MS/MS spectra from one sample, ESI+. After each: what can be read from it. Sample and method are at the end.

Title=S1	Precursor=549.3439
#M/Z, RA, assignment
299.1751, 50.1, 
300.1824, 100.0, C18H24N2O2+•
301.1879, 29.0, 
302.1911, 5.1, 
424.2593, 21.1, 
425.2652, 21.1, C27H37O4+ loss of C5H8N4
426.2731, 13.4, 
549.3437, 34.8, C32H45N4O4+ (precursor)
ID: Likely formula C32H44N4O4 ([M+H]+, ion C32H45N4O4+). A better scan would help confirm this. (p = 0.88). Observed at 4.5 min.

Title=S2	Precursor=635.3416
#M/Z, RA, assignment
148.0719, 7.6, 
180.1021, 9.0, C10H14NO2+
202.0830, 23.1, C10H13NNaO2+
203.0866, 4.4, 
204.0619, 10.5, C9H11NNaO3+
206.0778, 9.9, C9H13NNaO3+
327.1664, 17.5, 
328.1711, 3.9, 
329.1463, 15.6, 
331.1624, 100.0, 
332.1656, 20.9, 
333.1678, 3.8, 
635.3411, 18.5, C33H48N4NaO7+ (precursor)
ID: Likely formula C33H48N4O7 ([M+Na]+, ion C33H48N4NaO7+). Class: Tetrapyrroles and derivatives. Another ion of the same compound would help confirm this. (p = 0.80). Observed at 4.5 min.

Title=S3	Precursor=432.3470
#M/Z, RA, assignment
112.0735, 6.0, 
144.0418, 6.4, 
146.0270, 8.5, 
162.1277, 9.7, C11H16N+
163.1333, 5.0, 
180.0999, 8.8, C10H14NO2+
255.2137, 4.6, 
273.2223, 15.2, 
274.2217, 5.0, 
396.3246, 5.7, C27H42NO+ loss of 2 H2O
414.3354, 100.0, C27H44NO2+ loss of H2O
415.3400, 26.7, 
430.2720, 4.7, 
432.3473, 50.0, C27H46NO3+ (precursor)
ID: Tentatively CC1CNC2C(C)C3C(CC4C5CCC6CC(O)CCC6(C)C5CCC43C)OC2(O)C1 or a related isomer (C27H45NO3, [M+H]+). Class: Steroids and steroid derivatives. (p = 0.50). Observed at 4.5 min.
Chance of each structure for C27H45NO3 [M+H]+: CC1CNC2C(C)C3C(CC4C5CCC6CC(O)CCC6(C)C5CCC43C)OC2(O)C1, p=0.35; CC1CNC2(CC1O)OC1CC3C4CCC5CC(O)CCC5(C)C4CCC3(C)C1C2C, p=0.06; Peimine, CC1CCC2N(C1)CC1C3CC4C(CC(O)C5CC(O)CCC54C)C3CCC1C2(C)O, p=0.03; something else, p=0.56

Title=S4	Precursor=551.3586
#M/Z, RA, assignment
126.0892, 4.4, 
180.0998, 4.9, C10H14NO2+
300.1824, 5.7, 
301.1905, 60.2, C18H25N2O2+
302.1931, 13.7, 
426.2746, 100.0, 
427.2766, 30.9, 
428.2841, 5.0, 
549.3717, 3.3, 
551.3589, 55.3, C32H47N4O4+ (precursor)
ID: Ion formula probably C32H47N4O4+. (p = 0.50). Observed at 4.6 min.

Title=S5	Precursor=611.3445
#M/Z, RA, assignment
108.0795, 6.1, C7H10N+
126.0900, 3.5, 
150.0901, 31.4, C9H12NO+
151.0941, 4.3, 
168.1012, 100.0, C9H14NO2+
169.1051, 9.9, 
180.1013, 5.9, C10H14NO2+
233.1649, 4.5, C14H21N2O+
275.1749, 40.4, C16H23N2O2+
276.1783, 7.4, 
293.1852, 70.9, C16H25N2O3+
294.1884, 13.6, 
611.3444, 3.6, C33H47N4O7+ (precursor)
ID: Ion formula probably C33H47N4O7+. Class: Tetrapyrroles and derivatives. (p = 0.85). Observed at 4.7 min.

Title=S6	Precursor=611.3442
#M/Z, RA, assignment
108.0796, 5.4, C7H10N+
150.0903, 35.0, C9H12NO+
168.1009, 100.0, C9H14NO2+
169.1049, 10.9, 
180.1016, 55.0, C10H14NO2+
181.1055, 7.4, 
275.1748, 43.1, C16H23N2O2+
276.1779, 5.2, 
287.1383, 24.3, C16H19N2O3+
293.1851, 70.1, C16H25N2O3+
294.1892, 10.0, 
301.1538, 47.3, C17H21N2O3+
302.1575, 13.6, 
305.1488, 31.4, C16H21N2O4+
ID: Ion formula probably C33H47N4O7+. Class: Tetrapyrroles and derivatives. A better scan would help confirm this. (p = 0.83). Observed at 4.8 min.

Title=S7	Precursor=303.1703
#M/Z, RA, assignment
148.0711, 10.6, 
166.0853, 16.6, C9H12NO2+ loss of C8H11NO
180.0991, 10.1, 
213.0990, 7.6, 
214.1093, 11.9, C13H14N2O+•
215.1163, 22.6, C13H15N2O+ loss of C4H8O2
215.1523, 7.8, C14H19N2+ loss of C3H4O3
226.1225, 7.3, C15H16NO+ loss of C2H7NO2
228.1255, 9.6, 
229.1360, 7.2, 
230.1399, 23.6, C14H18N2O+•
243.1485, 100.0, C15H19N2O+ loss of C2H4O2
244.1525, 7.3, 
303.1683, 30.9, C17H23N2O3+ (precursor)
ID: Tentatively CCC1=C(C)C(=O)NC1=Cc1[nH]c(C)c(CCC(=O)O)c1C or a related isomer (C17H22N2O3, [M+H]+). Class: Tetrapyrroles and derivatives. (p = 0.51). Observed at 4.8 min.
Chance of each structure for C17H22N2O3 [M+H]+: CCC1=C(C)C(=O)NC1=Cc1[nH]c(C)c(CCC(=O)O)c1C, p=0.20; CCC1=C(CC)C(=Cc2[nH]cc(CCC(=O)O)c2C)NC1=O, p=0.04; CCC1=C(C)C(=O)NC1=Cc1cc(C)c(CCCC(=O)O)[nH]1, p=0.03; something else, p=0.73

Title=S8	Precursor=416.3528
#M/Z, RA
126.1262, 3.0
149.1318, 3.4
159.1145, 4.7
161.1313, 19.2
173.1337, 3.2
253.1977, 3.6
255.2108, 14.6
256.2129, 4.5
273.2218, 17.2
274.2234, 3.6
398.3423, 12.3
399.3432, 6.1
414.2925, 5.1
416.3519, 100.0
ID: Ion formula C27H46NO2+; adduct and structure open. A better scan would help confirm this. Observed at 5.0 min.

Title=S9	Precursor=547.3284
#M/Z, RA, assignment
255.1487, 33.7, C16H19N2O+
256.1520, 6.0, 
422.2436, 100.0, 
423.2468, 31.5, 
424.2499, 4.9, 
547.3274, 21.9, C32H43N4O4+ (precursor)
ID: Likely formula C32H42N4O4 ([M+H]+, ion C32H43N4O4+). Class: Tetrapyrroles and derivatives. (p = 0.80). Observed at 5.1 min.

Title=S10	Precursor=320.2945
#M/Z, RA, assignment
80.0484, 21.4, C5H6N+
81.0695, 3.3, C6H9+
174.1023, 2.5, 
176.0811, 2.6, 
320.2936, 100.0, C21H38NO+ (precursor)
ID: Ion formula probably C21H38NO+. (p = 0.64). Observed at 5.2 min.
Chance of each structure for C21H38NO [M]+: 16-pyridin-1-ium-1-ylhexadecan-1-ol, OCCCCCCCCCCCCCCCC[n+]1ccccc1, p=0.11; 1-pyridin-1-ium-1-ylhexadecan-3-ol, CCCCCCCCCCCCCC(O)CC[n+]1ccccc1, p=0.03; something else, p=0.86

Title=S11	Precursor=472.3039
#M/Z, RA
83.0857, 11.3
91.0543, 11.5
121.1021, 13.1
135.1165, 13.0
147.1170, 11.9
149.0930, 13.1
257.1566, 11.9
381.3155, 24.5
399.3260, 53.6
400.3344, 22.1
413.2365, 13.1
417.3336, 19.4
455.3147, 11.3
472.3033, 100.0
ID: Ion formula probably C26H43NNaO5+. A better scan would help confirm this. Observed at 5.3 min.

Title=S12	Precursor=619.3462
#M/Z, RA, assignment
148.0724, 12.8, C7H11NNaO+
180.1010, 8.5, C10H14NO2+
202.0830, 62.0, C10H13NNaO2+
203.0865, 6.7, 
315.1674, 100.0, 
316.1708, 21.0, 
327.1673, 28.5, 
328.1705, 5.4, 
477.9886, 3.2, 
540.0060, 9.6, 
558.0174, 3.5, 
619.3472, 19.5, C33H48N4NaO6+ (precursor)
ID: [M+Na]+ of C33H48N4O6, probably Stercobilinogen, CCC1C(=O)NC(Cc2[nH]c(Cc3[nH]c(CC4NC(=O)C(C)C4CC)c(C)c3CCC(=O)O)c(CCC(=O)O)c2C)C1C. (p = 0.71). Observed at 5.3 min.
Chance of each structure for C33H48N4O6 [M+Na]+: Stercobilinogen, CCC1C(=O)NC(Cc2[nH]c(Cc3[nH]c(CC4NC(=O)C(C)C4CC)c(C)c3CCC(=O)O)c(CCC(=O)O)c2C)C1C, p=0.71; something else, p=0.29

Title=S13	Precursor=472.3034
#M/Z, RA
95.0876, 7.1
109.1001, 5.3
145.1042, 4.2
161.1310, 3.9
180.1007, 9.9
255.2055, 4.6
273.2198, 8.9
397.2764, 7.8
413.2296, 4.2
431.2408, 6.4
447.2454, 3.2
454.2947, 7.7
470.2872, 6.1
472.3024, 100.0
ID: Ion formula C26H43NNaO5+; adduct and structure open. A better scan would help confirm this. Observed at 5.4 min.

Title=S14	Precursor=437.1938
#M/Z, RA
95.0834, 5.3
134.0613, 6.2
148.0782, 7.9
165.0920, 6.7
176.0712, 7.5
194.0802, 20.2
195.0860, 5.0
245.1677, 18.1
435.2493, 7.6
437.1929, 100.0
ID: Ion formula probably C24H30NaO6+. A better scan would help confirm this. Observed at 5.7 min.

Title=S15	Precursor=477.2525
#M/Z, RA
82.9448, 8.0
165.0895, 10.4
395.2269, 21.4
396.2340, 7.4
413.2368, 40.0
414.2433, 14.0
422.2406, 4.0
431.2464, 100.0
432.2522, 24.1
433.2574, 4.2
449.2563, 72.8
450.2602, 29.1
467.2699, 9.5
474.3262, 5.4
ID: Neutral losses: CO to 449.2563, CH2O2 to 431.2464. Observed at 5.8 min.

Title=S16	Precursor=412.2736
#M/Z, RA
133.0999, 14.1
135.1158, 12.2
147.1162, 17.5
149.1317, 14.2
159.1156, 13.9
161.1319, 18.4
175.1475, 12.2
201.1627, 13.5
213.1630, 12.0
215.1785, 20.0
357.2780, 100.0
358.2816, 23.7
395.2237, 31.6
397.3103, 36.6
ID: Small ions: 161.1319 C12H17+, 159.1156 C12H15+, 149.1317 C11H17+, 147.1162 C11H15+, 135.1158 C10H15+, 133.0999 C10H13+. Observed at 6.0 min.

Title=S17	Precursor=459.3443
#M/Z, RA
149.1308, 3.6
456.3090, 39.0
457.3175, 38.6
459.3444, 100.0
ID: Ion formula probably C29H47O4+. A better scan would help confirm this. Observed at 6.0 min.

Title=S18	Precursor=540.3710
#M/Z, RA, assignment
120.0790, 15.4, C8H10N+
135.1143, 12.2, 
136.0743, 49.5, C8H10NO+
165.0547, 66.3, C9H9O3+
166.0852, 40.8, C9H12NO2+
182.0804, 100.0, C9H12NO3+
183.0840, 21.9, 
241.1920, 12.7, C18H25+
321.2599, 17.6, C17H37O5+
323.2742, 25.7, 
339.2669, 24.6, C24H35O+
341.2811, 23.6, C24H37O+ loss of C9H13NO4
504.3497, 24.7, 
522.3590, 23.1, 
ID: Tentatively tyrosinolithocholic acid, CC(CCC(=O)NC(Cc1ccc(O)cc1)C(=O)O)C1CCC2C3CCC4CC(O)CCC4(C)C3CCC12C or a related isomer (C33H49NO5, [M+H]+). Class: Steroids and steroid derivatives. (p = 0.52). Observed at 6.2 min.
Chance of each structure for C33H49NO5 [M+H]+: tyrosinolithocholic acid, CC(CCC(=O)NC(Cc1ccc(O)cc1)C(=O)O)C1CCC2C3CCC4CC(O)CCC4(C)C3CCC12C, p=0.32; CC(CCC(=O)NC(Cc1ccc(O)cc1)C(=O)O)C1CCC2C3C(O)CC4CCCCC4(C)C3CCC12C (in silico), p=0.04; something else, p=0.64

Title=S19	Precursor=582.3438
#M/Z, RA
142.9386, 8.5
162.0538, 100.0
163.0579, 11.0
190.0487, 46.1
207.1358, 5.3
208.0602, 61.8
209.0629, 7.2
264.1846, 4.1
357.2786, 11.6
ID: Tentative formulas, best first: C34H48NO7+ 0.25; C31H52NO7S+ 0.16. Observed at 6.3 min.

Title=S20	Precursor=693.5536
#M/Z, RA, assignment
284.2955, 3.8, 
308.2933, 4.1, C20H38NO+
322.3055, 3.1, 
326.3065, 3.6, 
340.3234, 6.8, 
534.5309, 6.8, 
550.5172, 37.0, C35H68NO3+ loss of C2H10NO4P
551.5273, 15.5, 
552.5356, 100.0, 
553.5384, 42.5, 
554.5477, 6.3, C35H72NO3+ loss of C2H6NO4P
ID: Tentatively the lipid PE-Cer 35:0;O3 (C37H77N2O7P, [M+H]+). (p = 0.96). Observed at 6.7 min.

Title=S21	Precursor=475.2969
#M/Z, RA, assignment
148.1179, 3.2, 
251.0465, 100.0, 
252.0484, 7.9, 
307.1077, 74.9, C16H20O4P+ loss of C12H24
308.1119, 10.5, 
363.1712, 76.5, C20H28O4P+ loss of C8H16
364.1779, 15.6, C20H29O4P+•
365.1792, 4.3, 
419.2337, 3.7, 
ID: Likely formula C28H43O4P ([M+H]+, ion C28H44O4P+). Class: Organic phosphoric acids and derivatives. (p = 0.90). Observed at 7.7 min.
Chance of each structure for C28H43O4P [M+H]+: bis(2,4-ditert-butylphenyl) hydrogen phosphate, CC(C)(C)c1ccc(OP(=O)(O)Oc2ccc(C(C)(C)C)cc2C(C)(C)C)c(C(C)(C)C)c1, p=0.30; bis(2,6-ditert-butylphenyl) hydrogen phosphate, CC(C)(C)c1cccc(C(C)(C)C)c1OP(=O)(O)Oc1c(C(C)(C)C)cccc1C(C)(C)C, p=0.07; CC(C)(C)CC(C)(C)c1ccc(OP(=O)(O)Oc2ccc(C(C)(C)CC(C)(C)C)cc2)cc1, p=0.04; bis(3,5-ditert-butylphenyl) hydrogen phosphate, CC(C)(C)c1cc(OP(=O)(O)Oc2cc(C(C)(C)C)cc(C(C)(C)C)c2)cc(C(C)(C)C)c1, p=0.03; something else, p=0.56

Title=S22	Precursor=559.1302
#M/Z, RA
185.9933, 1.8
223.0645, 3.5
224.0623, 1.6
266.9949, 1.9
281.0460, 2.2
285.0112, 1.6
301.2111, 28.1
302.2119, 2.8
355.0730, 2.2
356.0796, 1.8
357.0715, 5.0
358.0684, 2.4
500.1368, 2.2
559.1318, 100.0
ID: Likely siloxane background ion. A better scan would help confirm this. (p = 0.93). Observed at 8.2 min.

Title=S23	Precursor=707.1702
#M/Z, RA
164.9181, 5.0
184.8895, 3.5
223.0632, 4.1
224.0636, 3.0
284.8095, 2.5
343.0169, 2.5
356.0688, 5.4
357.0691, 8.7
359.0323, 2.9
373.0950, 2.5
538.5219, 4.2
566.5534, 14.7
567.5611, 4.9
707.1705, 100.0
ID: Likely siloxane background ion. A better scan would help confirm this. (p = 0.93). Observed at 9.3 min.

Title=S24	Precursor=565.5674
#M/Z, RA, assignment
142.9370, 4.7, 
184.8860, 4.7, 
281.2935, 17.4, C18H37N2+
282.2791, 84.0, C18H36NO+
283.2830, 22.4, 
299.3065, 21.9, 
300.3084, 4.6, 
309.3275, 29.7, 
310.3107, 100.0, C20H40NO+
311.3162, 24.8, 
312.3156, 4.2, 
327.3365, 21.6, C20H43N2O+
328.3463, 5.1, 
565.5608, 7.4, C36H73N2O2+ (precursor)
ID: Likely N-[2-(hexadecanoylamino)ethyl]octadecanamide, CCCCCCCCCCCCCCCCCC(=O)NCCNC(=O)CCCCCCCCCCCCCCC or a close isomer (C36H72N2O2, [M+H]+). (p = 0.73). Observed at 9.4 min.
Chance of each structure for C36H72N2O2 [M+H]+: N-[2-(hexadecanoylamino)ethyl]octadecanamide, CCCCCCCCCCCCCCCCCC(=O)NCCNC(=O)CCCCCCCCCCCCCCC, p=0.73; something else, p=0.27

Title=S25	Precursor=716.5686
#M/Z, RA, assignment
252.2669, 25.3, C17H34N+
264.2680, 100.0, C18H34N+
265.2717, 14.1, 
282.2762, 13.9, C18H36NO+
415.3083, 4.8, 
506.4995, 12.2, 
518.4957, 23.4, 
519.4940, 12.5, 
520.5004, 5.4, 
536.5018, 13.2, C34H66NO3+ loss of C6H12O6
537.5081, 5.5, 
578.5534, 5.0, 
580.5778, 9.2, 
698.5543, 7.7, C40H76NO8+ loss of H2O
ID: Tentatively the lipid HexCer 34:1;O3 (C40H77NO9, [M+H]+). (p = 0.69). Observed at 9.5 min.

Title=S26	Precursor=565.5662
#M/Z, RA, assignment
133.0634, 3.1, 
281.2947, 17.2, C18H37N2+
282.2791, 100.0, C18H36NO+
283.2817, 20.9, 
299.3062, 22.0, 
300.3066, 6.7, 
309.3235, 16.6, C20H41N2+
310.3102, 98.6, C20H40NO+
311.3135, 21.9, 
327.3356, 26.6, C20H43N2O+
328.3418, 6.6, 
565.5676, 7.3, C36H73N2O2+ (precursor)
ID: Likely N-[2-(hexadecanoylamino)ethyl]octadecanamide, CCCCCCCCCCCCCCCCCC(=O)NCCNC(=O)CCCCCCCCCCCCCCC or a close isomer (C36H72N2O2, [M+H]+). (p = 0.73). Observed at 9.5 min.
Chance of each structure for C36H72N2O2 [M+H]+: N-[2-(hexadecanoylamino)ethyl]octadecanamide, CCCCCCCCCCCCCCCCCC(=O)NCCNC(=O)CCCCCCCCCCCCCCC, p=0.73; something else, p=0.27

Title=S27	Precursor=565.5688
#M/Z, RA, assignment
281.2958, 14.8, 
282.2788, 96.9, C18H36NO+
283.2828, 22.7, 
299.3053, 22.7, C18H39N2O+
300.3075, 7.0, 
309.3249, 17.4, C20H41N2+
310.3099, 100.0, C20H40NO+
311.3139, 23.8, 
327.3372, 24.0, C20H43N2O+
328.3404, 5.7, 
565.5655, 7.3, C36H73N2O2+ (precursor)
ID: Likely N-[2-(hexadecanoylamino)ethyl]octadecanamide, CCCCCCCCCCCCCCCCCC(=O)NCCNC(=O)CCCCCCCCCCCCCCC or a close isomer (C36H72N2O2, [M+H]+). Class: Fatty Acyls. (p = 0.73). Observed at 9.5 min.
Chance of each structure for C36H72N2O2 [M+H]+: N-[2-(hexadecanoylamino)ethyl]octadecanamide, CCCCCCCCCCCCCCCCCC(=O)NCCNC(=O)CCCCCCCCCCCCCCC, p=0.73; something else, p=0.27

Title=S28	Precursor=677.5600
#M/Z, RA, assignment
135.1159, 4.5, C10H15+
161.1325, 4.0, 
163.1473, 4.3, C12H19+
215.1800, 4.2, 
247.1681, 4.8, C16H23O2+
265.2503, 6.4, C18H33O+
275.1999, 4.0, 
283.2618, 6.4, C18H35O2+
339.2683, 9.0, C24H35O+
357.2785, 70.7, C24H37O2+
358.2824, 16.5, 
536.5403, 100.0, 
537.5439, 35.9, 
538.5443, 9.1, 
ID: Likely the lipid PE-Cer 35:0;O2 (C37H77N2O6P, [M+H]+). A better scan would help confirm this. (p = 0.87). Observed at 9.6 min.

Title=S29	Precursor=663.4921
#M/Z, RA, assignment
264.2683, 4.3, C18H34N+
334.2392, 4.0, C23H30N2+•
348.2595, 3.1, 
421.2743, 13.4, 
422.2723, 3.1, 
427.3175, 4.9, C26H44NaO3+
429.3344, 9.9, C26H46NaO3+
430.3339, 8.9, 
435.2873, 2.9, 
522.5383, 3.1, 
576.4599, 13.1, 
577.4636, 4.7, 
645.4758, 6.5, C36H66N2NaO6+ loss of H2O
663.4919, 100.0, C36H68N2NaO7+ (precursor)
ID: Tentatively Topostin D (D640), CCCCCCCCCCCCCC(CC(=O)NCC(=O)NC(CO)C(=O)O)OC(=O)CCCCCCCCCCCC(C)C or a related isomer (C36H68N2O7, [M+Na]+). A better scan would help confirm this. (p = 0.52). Observed at 9.8 min.
Chance of each structure for C36H68N2O7 [M+Na]+: CC(C)CCCCCCCCCCCC(=O)OC(CCCCCCCCCCC(C)C)CC(=O)NCC(=O)NC(CO)C(=O)O, p=0.30; Topostin D (D640), CCCCCCCCCCCCCC(CC(=O)NCC(=O)NC(CO)C(=O)O)OC(=O)CCCCCCCCCCCC(C)C, p=0.10; NAGlySer 15:0/16:0, CCCCCCCCCCCCCCC(=O)OC(CCCCCCCC)CCCCCCC(=O)NCC(=O)NC(CO)C(=O)O, p=0.04; CC(C)CCCCCCCCCCCC(CC(=O)NCC(=O)NC(CO)C(=O)O)OC(=O)CCCCCCCCCCC(C)C (in silico), p=0.03; something else, p=0.53

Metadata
Source: Homo sapiens
MS platform: maXis
Preparation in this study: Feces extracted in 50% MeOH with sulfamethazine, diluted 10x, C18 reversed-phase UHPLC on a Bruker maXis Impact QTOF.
Method: C18 RP-UHPLC, Bruker maXis Impact
Clinical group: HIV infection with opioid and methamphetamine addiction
Treatment: no buffer
Material: feces
Extract: 50% methanol
Study: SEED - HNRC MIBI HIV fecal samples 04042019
